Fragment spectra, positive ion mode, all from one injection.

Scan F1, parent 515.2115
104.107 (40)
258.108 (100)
[2M+H]+ of C8H20NO6P, probably Glycero-3-phosphocholine, C[N+](C)(C)CCOP(=O)([O-])OCC(O)CO. This ion alone may not settle the call. Estimated probability 0.76.
Assigned peaks: 258.108 = C8H21NO6P+; 104.107 = C5H14NO+ choline

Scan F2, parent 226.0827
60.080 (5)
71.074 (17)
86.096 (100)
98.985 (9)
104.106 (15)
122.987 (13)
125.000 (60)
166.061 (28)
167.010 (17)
Tentative composition C7H17NO5P+. Estimated probability 0.76.
Assigned peaks: 167.010 = C4H8O5P+ (loss of C3H9N); 166.061 = C5H13NO3P+ (loss of C2H4O2); 125.000 = C2H6O4P+ (loss of C5H11NO); 104.106 = C5H14NO+ (loss of C2H3O4P); 98.985 = H4O4P+ (loss of C7H13NO); 86.096 = C5H12N+ (loss of C2H5O5P); 60.080 = C3H10N+ (loss of C4H7O5P)
Candidates for C7H17NO5P [M]+, with the chance of each: 0.18 2-[acetyloxy(hydroxy)phosphoryl]oxyethyl-trimethylazanium, CC(=O)OP(=O)(O)OCC[N+](C)(C)C; 0.82 other

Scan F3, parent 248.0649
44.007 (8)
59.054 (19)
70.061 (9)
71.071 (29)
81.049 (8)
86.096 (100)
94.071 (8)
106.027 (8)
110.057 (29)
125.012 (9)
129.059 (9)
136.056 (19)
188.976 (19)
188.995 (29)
Tentative composition C7H16NNaO5P+. This ion alone may not settle the call. Estimated probability 0.75.
Assigned peaks: 110.057 = C4H9NNaO+ (loss of C3H7O4P); 86.096 = C5H12N+ (loss of C2H4NaO5P)
